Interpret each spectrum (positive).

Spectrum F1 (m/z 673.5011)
(184.0735,4) C9H12O4+•
(284.2662,4)
(285.2705,3)
(311.2943,3) C20H39O2+
(335.2206,16) C18H32NaO4+
(391.2453,8) C21H36NaO5+
(670.4788,3)
(670.6320,3)
(671.4813,7)
(673.5024,100) C39H70NaO7+ precursor
-> C39H70NaO7+; most likely C39H70O7 as [M+Na]+. No structure assigned. This scan alone may not settle the call. (p = 0.73). Retention time: 589 s.

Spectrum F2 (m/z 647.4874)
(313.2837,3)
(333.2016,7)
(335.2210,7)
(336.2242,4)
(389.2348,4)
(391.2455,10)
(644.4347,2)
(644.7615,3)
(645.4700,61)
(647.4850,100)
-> Ion formula probably C37H68NaO7+. This scan alone may not settle the call. Retention time: 592 s.

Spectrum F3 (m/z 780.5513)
(146.9824,100) C2H5NaO4P+
(184.0739,89)
(575.5025,23)
(597.4853,40)
(598.4894,15)
(599.5009,18) C37H68NaO4+ (C5H12NO4P lost)
(721.4764,43) C39H71NaO8P+ (C3H9N lost)
(722.4813,19)
(723.4930,20) C39H73NaO8P+ (C3H7N lost)
(780.5515,62) C42H80NNaO8P+ precursor
-> A weak lead: PC 34:2, C42H80NO8P, [M+Na]+. (p = 0.52). Retention time: 600 s.

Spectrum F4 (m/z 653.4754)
(226.9495,3)
(283.2649,4) C18H35O2+
(317.2092,18) C18H30NaO3+
(318.2111,2)
(337.2779,4)
(373.2371,6)
(374.2363,3)
(649.7765,2)
(650.1071,2)
(653.4758,100) C39H66NaO6+ precursor
-> Ion formula probably C39H66NaO6+. This ion alone may not settle the call. (p = 0.61). Retention time: 600 s.

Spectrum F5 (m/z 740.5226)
(120.9660,22)
(146.9827,18)
(164.0087,49)
(184.0750,31)
(577.5204,26) C37H69O4+ (C4H6NO4P lost)
(599.5045,93) C39H67O4+ (C2H8NO4P lost)
(600.5074,60)
(603.5374,100) C39H71O4+ (C2H4NO4P lost)
(604.5345,23) C38H70NO4+ (C3H5O4P lost)
(740.5185,32) C41H75NO8P+ precursor
-> Ion formula probably C41H75NO8P+. This scan alone may not settle the call. (p = 0.78). Retention time: 602 s.

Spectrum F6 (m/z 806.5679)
(146.9829,100)
(184.0736,53) C5H15NO4P+
(601.5208,16) C39H69O4+
(623.5002,39)
(625.5160,24)
(747.4969,47) C43H72O8P+ (C3H9N lost)
(748.5014,21)
(749.5096,37)
(750.5135,17)
(806.5675,71) C46H81NO8P+ precursor
-> Ion formula probably C46H81NO8P+. Likely class: Glycerophospholipids. (p = 0.63). Retention time: 610 s.

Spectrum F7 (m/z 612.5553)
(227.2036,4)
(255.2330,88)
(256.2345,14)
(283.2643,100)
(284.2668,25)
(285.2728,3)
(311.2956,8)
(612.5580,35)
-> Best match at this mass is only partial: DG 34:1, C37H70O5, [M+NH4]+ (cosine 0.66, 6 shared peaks). Candidate ion formulas, none certain: C37H74NO5+ (score 0.53, explains 64%). If C37H74NO5+: main product ions: 311.2956 C20H39O2+, 283.2643 C18H35O2+, 255.2330 C16H31O2+. Retention time: 612 s.

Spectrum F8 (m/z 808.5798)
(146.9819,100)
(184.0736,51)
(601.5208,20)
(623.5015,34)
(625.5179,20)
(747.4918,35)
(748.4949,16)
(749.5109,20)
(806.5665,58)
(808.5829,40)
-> Ion formula probably C46H81NO8P+. What was isolated is the M+2 isotope of that ion. (p = 0.63). Retention time: 612 s.

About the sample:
Species: Mus musculus
MS platform: impact
Preparation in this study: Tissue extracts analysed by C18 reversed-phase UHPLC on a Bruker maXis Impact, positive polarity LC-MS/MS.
Material: uterus
Method: C18 RP-UHPLC positive maXis Impact
Tags: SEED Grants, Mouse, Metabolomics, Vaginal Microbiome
